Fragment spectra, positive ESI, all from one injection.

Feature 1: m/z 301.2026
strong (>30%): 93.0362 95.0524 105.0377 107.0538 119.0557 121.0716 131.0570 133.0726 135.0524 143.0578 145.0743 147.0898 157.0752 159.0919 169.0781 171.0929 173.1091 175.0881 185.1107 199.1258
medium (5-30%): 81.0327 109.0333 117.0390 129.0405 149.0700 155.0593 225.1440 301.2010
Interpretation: No confident formula. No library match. RT = 312 s

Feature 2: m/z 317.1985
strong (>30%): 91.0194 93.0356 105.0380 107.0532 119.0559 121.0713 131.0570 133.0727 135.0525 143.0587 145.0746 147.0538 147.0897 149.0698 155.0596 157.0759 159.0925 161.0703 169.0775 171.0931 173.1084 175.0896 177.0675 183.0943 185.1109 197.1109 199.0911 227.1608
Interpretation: Small ions: 157.0759 C10H9N2+. No confident formula. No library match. RT = 323 s

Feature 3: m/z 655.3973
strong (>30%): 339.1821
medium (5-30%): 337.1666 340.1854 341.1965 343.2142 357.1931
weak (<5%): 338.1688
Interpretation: The ion is C40H56NaO6+. RT = 331 s

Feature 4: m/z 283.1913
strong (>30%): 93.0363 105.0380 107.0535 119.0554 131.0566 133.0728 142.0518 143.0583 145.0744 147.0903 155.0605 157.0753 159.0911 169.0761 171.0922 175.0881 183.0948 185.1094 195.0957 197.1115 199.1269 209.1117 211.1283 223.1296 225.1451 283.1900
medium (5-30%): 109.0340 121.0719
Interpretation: Small ions: 171.0922 C11H11N2+. No confident formula. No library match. RT = 322 s

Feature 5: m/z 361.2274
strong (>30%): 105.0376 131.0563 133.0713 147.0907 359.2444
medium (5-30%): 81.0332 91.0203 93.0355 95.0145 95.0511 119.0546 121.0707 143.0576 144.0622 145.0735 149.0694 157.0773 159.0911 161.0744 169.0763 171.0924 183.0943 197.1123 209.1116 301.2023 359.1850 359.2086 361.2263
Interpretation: Small ions: 81.0332 C5H5O+. No confident formula. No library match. RT = 324 s

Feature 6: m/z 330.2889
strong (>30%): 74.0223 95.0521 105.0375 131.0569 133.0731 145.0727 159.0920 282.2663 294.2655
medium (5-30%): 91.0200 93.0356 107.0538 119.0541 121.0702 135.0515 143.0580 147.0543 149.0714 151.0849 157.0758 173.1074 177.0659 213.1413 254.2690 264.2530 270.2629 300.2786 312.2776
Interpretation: Precursor loses H2O to 312.2776, CH2O to 300.2786. Small ions: 173.1074 C11H13N2+. No confident formula. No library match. RT = 310 s

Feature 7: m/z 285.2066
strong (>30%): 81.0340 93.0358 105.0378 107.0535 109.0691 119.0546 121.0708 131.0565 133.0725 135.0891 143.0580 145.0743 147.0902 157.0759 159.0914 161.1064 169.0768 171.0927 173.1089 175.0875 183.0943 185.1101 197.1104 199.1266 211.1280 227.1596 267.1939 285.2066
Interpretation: Small ions: 157.0759 C10H9N2+, 81.0340 C5H5O+. No confident formula. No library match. RT = 323 s

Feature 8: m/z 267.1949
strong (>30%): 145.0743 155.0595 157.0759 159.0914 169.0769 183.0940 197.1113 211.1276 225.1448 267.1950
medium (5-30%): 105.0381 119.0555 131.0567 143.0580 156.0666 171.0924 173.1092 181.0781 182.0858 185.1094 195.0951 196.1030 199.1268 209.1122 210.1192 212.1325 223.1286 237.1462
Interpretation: No confident formula. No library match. RT = 337 s

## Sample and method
Organism: Sarcophyton trocheliophorum
Mass spectrometer: maXis
This injection: latitude and longitude as deposited: 7.70 N, 134.56 E; extract: dichloromethane-methanol (1:1); method: C18 reverse phase, ESI positive, maXis; material: soft coral tissue, dried
Study: Sarcophyton coral samples from Palau
Repository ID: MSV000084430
